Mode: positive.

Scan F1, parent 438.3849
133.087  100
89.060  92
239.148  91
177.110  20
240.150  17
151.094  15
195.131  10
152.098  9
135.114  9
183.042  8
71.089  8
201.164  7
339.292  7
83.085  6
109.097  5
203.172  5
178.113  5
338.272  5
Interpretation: Likely formula C23H48O6 ([M+NH4]+, ion C23H52NO6+). Likely class: Organooxygen compounds. Retention time: 1142 s.
Possible structures for C23H48O6 [M+NH4]+ (probability): 2-[2-[2-[2-(2-tridecoxyethoxy)ethoxy]ethoxy]ethoxy]ethanol, CCCCCCCCCCCCCOCCOCCOCCOCCOCCO (0.13); CCCCCCCCCCCC(C)OCCOCCOCCOCCOCCO (in silico) (0.08); CCCCCCCC(CCCCC)OCCOCCOCCOCCOCCO (0.03); other (0.76)
Peaks: m/z 83.085 C6H11+; m/z 201.164 C15H21+; m/z 239.148 C10H23O6+

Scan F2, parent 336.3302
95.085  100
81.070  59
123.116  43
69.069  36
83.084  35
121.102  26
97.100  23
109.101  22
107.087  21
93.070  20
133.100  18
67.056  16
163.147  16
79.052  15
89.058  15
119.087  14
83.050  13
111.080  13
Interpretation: Formula candidates: C22H42NO+ (score 0.53, explains 72%). Top candidate: [M+H]+ of C22H41NO. Assuming C22H42NO+: fragments: 163.147 C12H19+, 133.100 C10H13+, 123.116 C9H15+, 121.102 C9H13+, 111.080 C7H11O+, 109.101 C8H13+, 97.100 C7H13+, 95.085 C7H11+, 93.070 C7H9+, 83.084 C6H11+, 83.050 C5H7O+, 81.070 C6H9+, 69.069 C5H9+. Retention time: 1118 s.

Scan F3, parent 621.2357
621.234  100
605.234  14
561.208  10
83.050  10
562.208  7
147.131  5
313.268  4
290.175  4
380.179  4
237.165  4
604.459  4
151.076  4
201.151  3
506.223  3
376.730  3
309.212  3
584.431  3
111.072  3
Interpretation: Mass differences fit C2H4O2 to 561.208. Low-mass fragments fit 83.050 C5H7O+. Retention time: 1129 s.

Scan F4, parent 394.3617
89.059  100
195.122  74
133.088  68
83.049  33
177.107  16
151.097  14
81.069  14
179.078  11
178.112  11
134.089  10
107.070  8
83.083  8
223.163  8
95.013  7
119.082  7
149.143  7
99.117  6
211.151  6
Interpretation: Low-mass fragments fit 99.117 C7H15+, 95.013 C5H3O2+, 89.059 C4H9O2+. Often a marker: 89.059 (polyethylene glycol unit); isomers are possible. Retention time: 1145 s.

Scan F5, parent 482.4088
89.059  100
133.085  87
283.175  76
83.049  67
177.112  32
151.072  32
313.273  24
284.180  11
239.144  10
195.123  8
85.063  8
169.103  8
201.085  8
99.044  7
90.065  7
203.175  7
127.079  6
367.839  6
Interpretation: Low-mass fragments fit 89.059 C4H9O2+. Often a marker: 89.059 (polyethylene glycol unit); isomers are possible. Retention time: 1141 s.

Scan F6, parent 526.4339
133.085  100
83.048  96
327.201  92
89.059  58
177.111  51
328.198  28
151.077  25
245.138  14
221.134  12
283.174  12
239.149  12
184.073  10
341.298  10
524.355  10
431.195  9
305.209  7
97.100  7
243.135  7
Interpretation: Low-mass fragments fit 97.100 C7H13+, 89.059 C4H9O2+. Often a marker: 89.059 (polyethylene glycol unit); isomers are possible. Retention time: 1139 s.

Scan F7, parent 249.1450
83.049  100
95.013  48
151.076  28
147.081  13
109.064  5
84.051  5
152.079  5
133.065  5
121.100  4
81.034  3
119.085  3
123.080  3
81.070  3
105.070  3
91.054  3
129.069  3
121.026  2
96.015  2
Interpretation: Formula candidates: C10H21N2O5+ (score 0.17, explains 81%). Retention time: 1128 s.

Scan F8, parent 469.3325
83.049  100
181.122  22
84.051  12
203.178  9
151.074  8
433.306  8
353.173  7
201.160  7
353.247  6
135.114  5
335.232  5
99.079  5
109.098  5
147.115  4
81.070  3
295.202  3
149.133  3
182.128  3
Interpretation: Ion formula probably C30H45O4+. Retention time: 1106 s.
Peaks: m/z 83.049 C5H7O+; m/z 99.079 C6H11O+; m/z 151.074 C9H11O2+; m/z 181.122 C11H17O2+; m/z 203.178 C15H23+; m/z 353.247 C24H33O2+; m/z 433.306 C30H41O2+ loss of 2 H2O

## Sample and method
Organisms in the study include: Myoporeae, Eremophila, Bontia daphnoides, Myoporum
Mass spectrometer: micrOTOF-Q II
Preparation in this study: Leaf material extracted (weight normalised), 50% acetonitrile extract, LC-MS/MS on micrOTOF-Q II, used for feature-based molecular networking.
Sample metadata: material: leaf extract
Study: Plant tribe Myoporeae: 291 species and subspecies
